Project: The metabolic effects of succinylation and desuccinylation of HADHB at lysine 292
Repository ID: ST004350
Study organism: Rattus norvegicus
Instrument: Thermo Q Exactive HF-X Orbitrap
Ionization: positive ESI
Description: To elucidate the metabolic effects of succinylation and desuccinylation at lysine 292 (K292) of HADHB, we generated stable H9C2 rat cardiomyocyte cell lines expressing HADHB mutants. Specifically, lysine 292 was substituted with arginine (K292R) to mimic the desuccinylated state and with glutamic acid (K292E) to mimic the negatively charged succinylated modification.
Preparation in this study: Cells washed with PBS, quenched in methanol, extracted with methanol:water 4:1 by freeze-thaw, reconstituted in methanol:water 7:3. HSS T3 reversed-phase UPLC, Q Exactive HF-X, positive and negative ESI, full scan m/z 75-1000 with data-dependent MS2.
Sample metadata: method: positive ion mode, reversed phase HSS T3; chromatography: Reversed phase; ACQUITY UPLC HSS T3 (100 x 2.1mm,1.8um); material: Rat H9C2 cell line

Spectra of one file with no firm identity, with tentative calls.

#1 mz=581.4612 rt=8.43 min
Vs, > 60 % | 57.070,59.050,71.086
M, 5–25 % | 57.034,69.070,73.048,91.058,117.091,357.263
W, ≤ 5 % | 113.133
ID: Tentative composition C31H65O9+. Another ion of the same compound would help confirm this.

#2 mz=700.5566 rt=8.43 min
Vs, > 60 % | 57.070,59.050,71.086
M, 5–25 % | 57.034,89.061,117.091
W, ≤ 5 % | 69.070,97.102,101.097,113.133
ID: C36H78NO11+; most likely C36H74O11 as [M+NH4]+. No structure assigned. Class: Organooxygen compounds.

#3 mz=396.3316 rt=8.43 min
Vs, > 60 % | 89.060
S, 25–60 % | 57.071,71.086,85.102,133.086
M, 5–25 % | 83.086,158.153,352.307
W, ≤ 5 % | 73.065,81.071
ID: [M+NH4]+ of C20H42O6; a weak lead is 2-[2-[2-[2-(2-decoxyethoxy)ethoxy]ethoxy]ethoxy]ethanol, CCCCCCCCCCOCCOCCOCCOCCOCCO or something close to it.
Possible structures for C20H42O6 [M+NH4]+ (probability): 34% 2-[2-[2-[2-(2-decoxyethoxy)ethoxy]ethoxy]ethoxy]ethanol, CCCCCCCCCCOCCOCCOCCOCCOCCO; 66% something else

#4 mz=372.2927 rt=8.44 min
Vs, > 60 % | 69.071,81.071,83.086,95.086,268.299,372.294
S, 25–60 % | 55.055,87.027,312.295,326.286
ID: C21H42NO2S+; most likely C21H41NO2S as [M+H]+. No structure assigned.
Possible structures for C21H41NO2S [M+H]+ (probability): 20% CCCCCCCCCCCCCCCCCC1NC(C(=O)O)CS1 (in silico); 80% something else

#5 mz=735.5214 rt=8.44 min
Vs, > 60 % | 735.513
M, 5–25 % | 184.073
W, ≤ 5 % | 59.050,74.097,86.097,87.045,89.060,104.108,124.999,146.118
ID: Fragments with one fitting formula: 146.118 C7H16NO2+, 104.108 C5H14NO+, 89.060 C4H9O2+, 87.045 C4H7O2+, 86.097 C5H12N+, 74.097 C4H12N+, 59.050 C3H7O+.

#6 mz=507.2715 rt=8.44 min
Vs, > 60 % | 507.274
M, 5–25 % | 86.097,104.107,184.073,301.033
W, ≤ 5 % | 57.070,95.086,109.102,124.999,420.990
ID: Fragments with one fitting formula: 109.102 C8H13+, 104.107 C5H14NO+, 95.086 C7H11+, 86.097 C5H12N+, 57.070 C4H9+. Often a marker: 104.107 (choline); isomers are possible.

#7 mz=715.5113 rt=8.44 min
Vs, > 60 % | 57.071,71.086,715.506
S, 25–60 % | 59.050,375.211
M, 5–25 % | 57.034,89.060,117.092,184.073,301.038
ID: Ranked ion formulas (unconfirmed): C38H71N2O10+, score 0.09. Fragments with one fitting formula: 117.092 C6H13O2+, 89.060 C4H9O2+, 71.086 C5H11+, 59.050 C3H7O+, 57.071 C4H9+, 57.034 C3H5O+.

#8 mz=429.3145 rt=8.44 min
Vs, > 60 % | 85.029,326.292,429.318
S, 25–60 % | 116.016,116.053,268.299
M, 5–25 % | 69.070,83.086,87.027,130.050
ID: Tentative composition C23H45N2O3S+.
Possible structures for C23H44N2O3S [M+H]+ (probability): 12% CCCCCCCCCCCCCCCCCC1NC(C(=O)NCC(=O)O)CS1 (in silico); 88% something else

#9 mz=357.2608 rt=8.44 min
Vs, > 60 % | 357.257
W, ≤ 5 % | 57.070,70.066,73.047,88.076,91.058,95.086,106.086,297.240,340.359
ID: Fragments with one fitting formula: 106.086 C4H12NO2+, 95.086 C7H11+, 88.076 C4H10NO+, 70.066 C4H8N+, 57.070 C4H9+. Often a marker: 70.066 (proline immonium); isomers are possible.

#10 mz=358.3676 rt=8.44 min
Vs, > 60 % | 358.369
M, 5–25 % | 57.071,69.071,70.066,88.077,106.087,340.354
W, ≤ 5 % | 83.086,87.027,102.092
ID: Tentative composition C22H48NO2+.

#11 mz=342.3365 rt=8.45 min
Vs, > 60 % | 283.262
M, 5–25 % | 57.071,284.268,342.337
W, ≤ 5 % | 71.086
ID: Composition C21H44NO2+; not identified further.

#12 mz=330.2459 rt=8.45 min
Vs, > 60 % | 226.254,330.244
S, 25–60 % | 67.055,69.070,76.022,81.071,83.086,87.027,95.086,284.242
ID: Ranked ion formulas (unconfirmed): C18H36NO2S+, score 0.89. Top candidate: [M+H]+ of C18H35NO2S. Precursor loses CH2O2 to 284.242. Fragments with one fitting formula: 95.086 C7H11+, 83.086 C6H11+, 81.071 C6H9+, 69.070 C5H9+, 67.055 C5H7+.

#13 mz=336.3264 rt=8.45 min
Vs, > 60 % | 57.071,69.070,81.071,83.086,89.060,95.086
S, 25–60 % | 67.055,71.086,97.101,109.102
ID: Tentative composition C22H42NO+.

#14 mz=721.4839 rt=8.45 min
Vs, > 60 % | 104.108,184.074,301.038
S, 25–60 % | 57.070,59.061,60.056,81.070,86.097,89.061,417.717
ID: Fragments with one fitting formula: 104.108 C5H14NO+, 89.061 C4H9O2+, 86.097 C5H12N+, 81.070 C6H9+, 59.061 C2H7N2+, 57.070 C4H9+. Often a marker: 104.108 (choline), 89.061 (polyethylene glycol unit); isomers are possible.

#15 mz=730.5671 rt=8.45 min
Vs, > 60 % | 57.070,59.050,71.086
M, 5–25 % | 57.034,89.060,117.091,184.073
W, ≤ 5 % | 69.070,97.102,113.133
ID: C37H80NO12+; most likely C37H76O12 as [M+NH4]+. No structure assigned. Class: Organooxygen compounds.
Possible structures for C37H76O12 [M+NH4]+ (probability): 13% CCCCCCCCOCC(C)OCC(C)OCC(C)OCC(C)OCC(C)OCC(C)OCC(C)OCCOCCOCCOCCO (in silico); 87% something else

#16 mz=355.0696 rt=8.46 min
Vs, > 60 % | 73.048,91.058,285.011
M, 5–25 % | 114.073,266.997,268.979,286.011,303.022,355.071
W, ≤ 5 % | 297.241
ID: Likely siloxane background ion.

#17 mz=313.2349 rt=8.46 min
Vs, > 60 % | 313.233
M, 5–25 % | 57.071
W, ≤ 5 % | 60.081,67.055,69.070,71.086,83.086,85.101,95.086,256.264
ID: Fragments with one fitting formula: 95.086 C7H11+, 85.101 C6H13+, 83.086 C6H11+, 71.086 C5H11+, 69.070 C5H9+, 67.055 C5H7+, 60.081 C3H10N+, 57.071 C4H9+.

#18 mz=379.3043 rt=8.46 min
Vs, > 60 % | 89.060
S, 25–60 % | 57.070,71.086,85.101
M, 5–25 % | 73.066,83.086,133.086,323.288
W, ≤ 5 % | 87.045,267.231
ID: [M+H]+ of C20H42O6; a weak lead is 2-[2-[2-[2-(2-decoxyethoxy)ethoxy]ethoxy]ethoxy]ethanol, CCCCCCCCCCOCCOCCOCCOCCOCCO or something close to it.
Possible structures for C20H42O6 [M+H]+ (probability): 61% 2-[2-[2-[2-(2-decoxyethoxy)ethoxy]ethoxy]ethoxy]ethanol, CCCCCCCCCCOCCOCCOCCOCCOCCO; 3% CCCCCCC(C)CCOCCOCCOCCOCCOCCO; 36% something else

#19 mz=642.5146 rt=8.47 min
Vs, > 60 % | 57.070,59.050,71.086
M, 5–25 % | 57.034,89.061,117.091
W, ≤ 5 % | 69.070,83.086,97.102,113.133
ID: C33H72NO10+; most likely C33H68O10 as [M+NH4]+. No structure assigned. Class: Organooxygen compounds.
Possible structures for C33H68O10 [M+NH4]+ (probability): 15% CCCCCCCCOCC(C)OCC(C)OCC(C)OCC(C)OCC(C)OCC(C)OCC(C)OCCOCCO (in silico); 85% something else

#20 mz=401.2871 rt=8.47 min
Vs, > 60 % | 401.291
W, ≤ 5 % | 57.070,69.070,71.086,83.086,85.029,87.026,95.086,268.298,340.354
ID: Fragments with one fitting formula: 95.086 C7H11+, 85.029 C4H5O2+, 83.086 C6H11+, 71.086 C5H11+, 69.070 C5H9+, 57.070 C4H9+.

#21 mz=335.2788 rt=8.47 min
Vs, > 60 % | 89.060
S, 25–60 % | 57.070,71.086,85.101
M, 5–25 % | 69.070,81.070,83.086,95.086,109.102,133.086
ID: [M+H]+ of C18H38O5; a weak lead is 2-[2-[2-(2-decoxyethoxy)ethoxy]ethoxy]ethanol, CCCCCCCCCCOCCOCCOCCOCCO or something close to it.
Possible structures for C18H38O5 [M+H]+ (probability): 67% 2-[2-[2-(2-decoxyethoxy)ethoxy]ethoxy]ethanol, CCCCCCCCCCOCCOCCOCCOCCO; 33% something else

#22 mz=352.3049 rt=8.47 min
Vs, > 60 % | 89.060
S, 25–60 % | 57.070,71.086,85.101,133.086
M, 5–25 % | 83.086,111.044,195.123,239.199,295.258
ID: [M+NH4]+ of C18H38O5; a weak lead is 2-[2-[2-(2-decoxyethoxy)ethoxy]ethoxy]ethanol, CCCCCCCCCCOCCOCCOCCOCCO or something close to it.
Possible structures for C18H38O5 [M+NH4]+ (probability): 57% 2-[2-[2-(2-decoxyethoxy)ethoxy]ethoxy]ethanol, CCCCCCCCCCOCCOCCOCCOCCO; 8% 2-[2-[2-[2-(8-methylnonoxy)ethoxy]ethoxy]ethoxy]ethanol, CC(C)CCCCCCCOCCOCCOCCOCCO; 35% something else

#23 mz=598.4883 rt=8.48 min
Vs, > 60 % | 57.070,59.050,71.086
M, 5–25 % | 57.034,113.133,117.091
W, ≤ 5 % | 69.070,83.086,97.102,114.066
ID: C31H68NO9+; most likely C31H64O9 as [M+NH4]+. No structure assigned. Class: Organooxygen compounds.

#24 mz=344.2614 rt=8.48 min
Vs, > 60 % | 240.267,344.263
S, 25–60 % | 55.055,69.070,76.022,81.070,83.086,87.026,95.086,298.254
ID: C19H38NO2S+; most likely C19H37NO2S as [M+H]+. No structure assigned. Class: Carboxylic acids and derivatives.
Possible structures for C19H37NO2S [M+H]+ (probability): 21% CCCCCCCCCCCCCCCC1NC(C(=O)O)CS1 (in silico); 79% something else

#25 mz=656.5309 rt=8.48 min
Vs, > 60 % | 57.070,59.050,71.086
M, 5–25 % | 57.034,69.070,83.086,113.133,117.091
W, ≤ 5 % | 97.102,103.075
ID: C34H74NO10+; most likely C34H70O10 as [M+NH4]+. No structure assigned. Class: Organooxygen compounds.

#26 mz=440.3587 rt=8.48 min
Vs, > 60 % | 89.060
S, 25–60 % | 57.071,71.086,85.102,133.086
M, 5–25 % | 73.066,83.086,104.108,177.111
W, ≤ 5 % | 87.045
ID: [M+NH4]+ of C22H46O7; a weak lead is CCCCCCCCCCOCCOCCOCCOCCOCCOCCO or something close to it. Class: Organooxygen compounds.
Possible structures for C22H46O7 [M+NH4]+ (probability): 61% CCCCCCCCCCOCCOCCOCCOCCOCCOCCO; 6% CC(C)CCCCCCCOCCOCCOCCOCCOCCOCCO; 33% something else

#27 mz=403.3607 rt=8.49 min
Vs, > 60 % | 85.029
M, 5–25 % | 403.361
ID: Ranked ion formulas (unconfirmed): C24H51O2S+, score 0.14. Fragments with one fitting formula: 85.029 C4H5O2+.

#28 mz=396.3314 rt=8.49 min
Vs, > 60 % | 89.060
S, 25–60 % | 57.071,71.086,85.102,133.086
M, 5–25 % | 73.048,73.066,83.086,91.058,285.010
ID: [M+NH4]+ of C20H42O6; a weak lead is 2-[2-[2-[2-(2-decoxyethoxy)ethoxy]ethoxy]ethoxy]ethanol, CCCCCCCCCCOCCOCCOCCOCCOCCO or something close to it.
Possible structures for C20H42O6 [M+NH4]+ (probability): 34% 2-[2-[2-[2-(2-decoxyethoxy)ethoxy]ethoxy]ethoxy]ethanol, CCCCCCCCCCOCCOCCOCCOCCOCCO; 66% something else

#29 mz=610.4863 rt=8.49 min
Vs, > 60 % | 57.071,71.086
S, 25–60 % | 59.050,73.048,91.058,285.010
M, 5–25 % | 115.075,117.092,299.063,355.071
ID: Fragments with one fitting formula: 117.092 C6H13O2+, 71.086 C5H11+, 59.050 C3H7O+, 57.071 C4H9+.

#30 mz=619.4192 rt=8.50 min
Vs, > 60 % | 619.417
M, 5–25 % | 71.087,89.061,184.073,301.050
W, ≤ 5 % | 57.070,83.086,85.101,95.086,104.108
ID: Fragments with one fitting formula: 104.108 C5H14NO+, 95.086 C7H11+, 89.061 C4H9O2+, 85.101 C6H13+, 83.086 C6H11+, 57.070 C4H9+. Often a marker: 104.108 (choline), 89.061 (polyethylene glycol unit); isomers are possible.

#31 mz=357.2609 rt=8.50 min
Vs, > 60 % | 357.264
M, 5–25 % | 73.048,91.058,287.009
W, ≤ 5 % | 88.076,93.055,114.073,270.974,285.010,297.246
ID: Composition C18H38NaO5+; not identified further. Another ion of the same compound would help confirm this.

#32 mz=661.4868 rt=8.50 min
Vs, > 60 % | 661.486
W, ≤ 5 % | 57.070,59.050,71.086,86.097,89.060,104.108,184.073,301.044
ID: Fragments with one fitting formula: 104.108 C5H14NO+, 89.060 C4H9O2+, 86.097 C5H12N+, 71.086 C5H11+, 59.050 C3H7O+, 57.070 C4H9+. Often a marker: 104.108 (choline), 89.060 (polyethylene glycol unit); isomers are possible.

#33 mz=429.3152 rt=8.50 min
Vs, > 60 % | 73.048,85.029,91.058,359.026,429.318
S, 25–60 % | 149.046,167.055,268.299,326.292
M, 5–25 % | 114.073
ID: Likely siloxane background ion.

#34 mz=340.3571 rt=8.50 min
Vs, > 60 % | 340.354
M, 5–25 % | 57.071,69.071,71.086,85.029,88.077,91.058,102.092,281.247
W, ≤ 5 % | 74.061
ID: Ranked ion formulas (unconfirmed): C22H46NO+, score 0.72. Top candidate: [M+H]+ of C22H45NO. Fragments with one fitting formula: 102.092 C5H12NO+, 88.077 C4H10NO+, 74.061 C3H8NO+, 71.086 C5H11+, 69.071 C5H9+, 57.071 C4H9+.
